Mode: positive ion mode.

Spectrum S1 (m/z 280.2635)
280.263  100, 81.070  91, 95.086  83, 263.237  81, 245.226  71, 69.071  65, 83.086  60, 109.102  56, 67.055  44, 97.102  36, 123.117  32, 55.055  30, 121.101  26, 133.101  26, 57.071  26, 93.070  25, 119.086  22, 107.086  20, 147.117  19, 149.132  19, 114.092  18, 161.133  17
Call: Tentatively the lipid FA 18:2 amide (C18H33NO, [M+H]+). Collision energy 30.
Assigned peaks: 280.263 C18H34NO+ (precursor) | 245.226 C18H29+ loss of H2O + NH3 | 149.132 C11H17+ | 147.117 C11H15+ | 133.101 C10H13+ | 123.117 C9H15+ | 121.101 C9H13+ | 119.086 C9H11+ | 114.092 C6H12NO+ | 109.102 C8H13+ | 107.086 C8H11+ | 97.102 C7H13+ | 95.086 C7H11+ | 93.070 C7H9+ | 83.086 C6H11+ | 81.070 C6H9+ | 69.071 C5H9+ | 67.055 C5H7+ | 57.071 C4H9+ | 55.055 C4H7+

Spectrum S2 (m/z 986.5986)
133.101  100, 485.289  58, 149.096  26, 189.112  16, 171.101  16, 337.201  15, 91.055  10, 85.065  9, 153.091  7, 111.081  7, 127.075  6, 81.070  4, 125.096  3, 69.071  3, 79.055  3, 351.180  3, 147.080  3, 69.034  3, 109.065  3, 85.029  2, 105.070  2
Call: [2M+NH4]+ of C29H40O6, probably CCCc1ccc(C2OC(C(O)CO)C3OC(c4ccc(CCC)cc4)OC(CCC)C3O2)cc1. Another ion of the same compound would help confirm this. Collision energy 30.
Assigned peaks: 189.112 C9H17O4+ | 171.101 C9H15O3+ | 153.091 C9H13O2+ | 149.096 C10H13O+ | 133.101 C10H13+ | 127.075 C7H11O2+ | 111.081 C7H11O+ | 91.055 C7H7+ benzyl/tropylium | 85.065 C5H9O+

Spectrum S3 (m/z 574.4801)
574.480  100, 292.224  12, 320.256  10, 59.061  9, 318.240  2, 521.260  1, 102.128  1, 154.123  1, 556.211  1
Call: Small ions: 154.123 C9H16NO+, 102.128 C6H16N+, 59.061 C2H7N2+. Ranked ion formulas (unconfirmed): C31H64N3O6+ 0.09. Collision energy 30.

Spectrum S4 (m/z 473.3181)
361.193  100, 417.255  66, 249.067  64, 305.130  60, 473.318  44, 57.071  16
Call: Likely formula C29H45O3P ([M+H]+, ion C29H46O3P+). Collision energy 30.

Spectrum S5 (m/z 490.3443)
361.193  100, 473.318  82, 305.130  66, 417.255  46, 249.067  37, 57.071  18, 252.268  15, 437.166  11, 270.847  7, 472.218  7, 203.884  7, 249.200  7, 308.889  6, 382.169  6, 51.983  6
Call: Best ion formula, uncertain: C29H49NO3P+. Collision energy 30.

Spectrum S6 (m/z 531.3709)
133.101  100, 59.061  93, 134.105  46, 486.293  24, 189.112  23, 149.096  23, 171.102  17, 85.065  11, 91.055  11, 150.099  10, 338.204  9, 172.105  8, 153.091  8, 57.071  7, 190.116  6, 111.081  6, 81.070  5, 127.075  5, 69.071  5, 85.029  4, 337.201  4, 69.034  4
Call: Best ion formula, uncertain: C31H52N2O3P+. Another ion of the same compound would help confirm this. Collision energy 30.
Assigned peaks: 133.101 C10H13+ | 91.055 C7H7+ | 81.070 C6H9+ | 69.071 C5H9+ | 59.061 C2H7N2+ | 57.071 C4H9+

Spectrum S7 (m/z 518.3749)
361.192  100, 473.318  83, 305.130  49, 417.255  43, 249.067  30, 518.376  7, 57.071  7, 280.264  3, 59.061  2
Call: Losses from the precursor: C2H7N to 473.318. Small ions: 57.071 C4H9+. Ranked ion formulas (unconfirmed): C33H48N3O2+ 0.30. Collision energy 30.

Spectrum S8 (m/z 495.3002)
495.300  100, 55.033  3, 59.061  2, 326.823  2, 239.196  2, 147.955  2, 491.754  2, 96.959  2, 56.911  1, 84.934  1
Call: Best ion formula, uncertain: C29H45NaO3P+. Another ion of the same compound would help confirm this. Collision energy 30.

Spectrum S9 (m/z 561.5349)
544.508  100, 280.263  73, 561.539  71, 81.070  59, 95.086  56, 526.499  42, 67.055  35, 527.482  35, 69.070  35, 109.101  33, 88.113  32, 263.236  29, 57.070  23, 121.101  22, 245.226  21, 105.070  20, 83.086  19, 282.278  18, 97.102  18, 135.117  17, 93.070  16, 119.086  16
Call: Losses from the precursor: H2O + NH3 to 526.499. Small ions: 121.101 C9H13+, 119.086 C9H11+, 109.101 C8H13+, 105.070 C8H9+, 97.102 C7H13+, 95.086 C7H11+, 93.070 C7H9+, 88.113 C5H14N+, 83.086 C6H11+, 81.070 C6H9+, 69.070 C5H9+, 67.055 C5H7+, 57.070 C4H9+. Collision energy 30.

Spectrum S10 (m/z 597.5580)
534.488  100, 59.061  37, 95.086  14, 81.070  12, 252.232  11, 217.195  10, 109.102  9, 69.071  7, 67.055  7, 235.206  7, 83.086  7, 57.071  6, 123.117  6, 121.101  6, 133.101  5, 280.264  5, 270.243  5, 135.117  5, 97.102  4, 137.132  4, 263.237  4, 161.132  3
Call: Small ions: 133.101 C10H13+, 123.117 C9H15+, 121.101 C9H13+, 109.102 C8H13+, 95.086 C7H11+, 83.086 C6H11+, 81.070 C6H9+, 69.071 C5H9+, 67.055 C5H7+, 59.061 C2H7N2+, 57.071 C4H9+. Collision energy 30.

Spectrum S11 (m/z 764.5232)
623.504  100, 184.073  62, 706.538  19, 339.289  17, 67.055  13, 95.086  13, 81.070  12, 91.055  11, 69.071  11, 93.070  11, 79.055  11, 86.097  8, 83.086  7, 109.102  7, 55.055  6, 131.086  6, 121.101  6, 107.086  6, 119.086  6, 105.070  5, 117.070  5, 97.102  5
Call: Composition C43H75NO8P+; not identified further. Collision energy 30.
Assigned peaks: 184.073 C5H15NO4P+ | 131.086 C10H11+ | 121.101 C9H13+ | 119.086 C9H11+ | 117.070 C9H9+ | 109.102 C8H13+ | 107.086 C8H11+ | 105.070 C8H9+ | 97.102 C7H13+ | 95.086 C7H11+ | 93.070 C7H9+ | 91.055 C7H7+ | 86.097 C5H12N+ | 83.086 C6H11+ | 81.070 C6H9+ | 79.055 C6H7+ | 69.071 C5H9+ | 67.055 C5H7+ | 55.055 C4H7+

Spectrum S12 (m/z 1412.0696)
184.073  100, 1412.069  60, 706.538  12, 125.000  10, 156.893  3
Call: Best ion formula, uncertain: C76H153N2O16P2+. Collision energy 30.
Assigned peaks: 1412.069 C76H153N2O16P2+ (precursor) | 184.073 C5H15NO4P+ | 125.000 C2H6O4P+

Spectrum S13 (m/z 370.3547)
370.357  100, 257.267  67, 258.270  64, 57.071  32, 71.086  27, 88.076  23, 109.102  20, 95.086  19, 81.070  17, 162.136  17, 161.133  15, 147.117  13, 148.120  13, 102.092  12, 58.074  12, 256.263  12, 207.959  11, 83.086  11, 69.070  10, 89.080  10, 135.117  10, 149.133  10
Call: Small ions: 149.133 C11H17+, 147.117 C11H15+, 135.117 C10H15+, 109.102 C8H13+, 102.092 C5H12NO+, 95.086 C7H11+, 88.076 C4H10NO+, 83.086 C6H11+, 81.070 C6H9+, 71.086 C5H11+, 69.070 C5H9+. Collision energy 30.

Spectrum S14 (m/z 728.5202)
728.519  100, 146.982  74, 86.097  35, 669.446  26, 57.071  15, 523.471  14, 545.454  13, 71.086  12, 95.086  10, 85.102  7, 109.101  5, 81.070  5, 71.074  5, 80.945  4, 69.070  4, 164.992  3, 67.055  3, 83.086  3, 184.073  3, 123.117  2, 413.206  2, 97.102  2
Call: Likely formula C38H76NO8P ([M+Na]+, ion C38H76NNaO8P+). Likely class: Glycerophospholipids. Collision energy 30.
Assigned peaks: 728.519 C38H76NNaO8P+ (precursor) | 523.471 C31H64NaO4+ | 164.992 C2H7NaO5P+ | 146.982 C2H5NaO4P+ | 109.101 C8H13+ | 95.086 C7H11+ | 86.097 C5H12N+ | 85.102 C6H13+ | 83.086 C6H11+ | 81.070 C6H9+ | 71.086 C5H11+ | 69.070 C5H9+ | 67.055 C5H7+ | 57.071 C4H9+

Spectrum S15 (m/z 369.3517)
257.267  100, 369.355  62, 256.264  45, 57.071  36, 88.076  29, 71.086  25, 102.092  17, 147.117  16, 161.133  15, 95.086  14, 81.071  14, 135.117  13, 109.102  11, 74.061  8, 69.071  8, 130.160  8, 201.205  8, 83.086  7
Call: Best ion formula, uncertain: C27H45+. This spectrum alone may not be enough to confirm it. Collision energy 30.

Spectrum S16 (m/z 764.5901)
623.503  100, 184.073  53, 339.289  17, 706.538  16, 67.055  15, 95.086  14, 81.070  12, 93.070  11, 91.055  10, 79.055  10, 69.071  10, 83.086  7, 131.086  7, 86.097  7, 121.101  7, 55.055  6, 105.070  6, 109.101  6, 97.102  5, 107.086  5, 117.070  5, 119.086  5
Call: Small ions: 131.086 C10H11+, 121.101 C9H13+, 109.101 C8H13+, 107.086 C8H11+, 105.070 C8H9+, 97.102 C7H13+, 95.086 C7H11+, 93.070 C7H9+, 91.055 C7H7+, 86.097 C5H12N+, 83.086 C6H11+, 81.070 C6H9+, 79.055 C6H7+, 69.071 C5H9+, 67.055 C5H7+, 55.055 C4H7+. Collision energy 30.

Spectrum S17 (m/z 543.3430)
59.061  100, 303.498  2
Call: Composition C31H47N2O6+; not identified further. Another ion of the same compound would help confirm this. Collision energy 30.
Assigned peaks: 59.061 C2H7N2+

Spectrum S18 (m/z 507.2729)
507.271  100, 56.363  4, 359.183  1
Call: Composition C29H40NaO6+; not identified further. Another ion of the same compound would help confirm this. Collision energy 30.

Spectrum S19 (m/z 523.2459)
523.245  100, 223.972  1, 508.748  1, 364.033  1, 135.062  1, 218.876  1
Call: Composition C29H40KO6+; not identified further. Another ion of the same compound would help confirm this. Collision energy 30.

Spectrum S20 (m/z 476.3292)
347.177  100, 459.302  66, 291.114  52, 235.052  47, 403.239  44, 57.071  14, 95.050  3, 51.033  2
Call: Best ion formula, uncertain: C28H47NO3P+. Collision energy 30.

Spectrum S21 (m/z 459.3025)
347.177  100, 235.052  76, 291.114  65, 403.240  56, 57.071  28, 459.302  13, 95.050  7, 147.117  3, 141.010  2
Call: Likely formula C28H43O3P ([M+H]+, ion C28H44O3P+). Collision energy 30.

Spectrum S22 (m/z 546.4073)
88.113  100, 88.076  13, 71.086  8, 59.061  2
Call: Small ions: 88.113 C5H14N+, 88.076 C4H10NO+, 71.086 C5H11+. Collision energy 30.
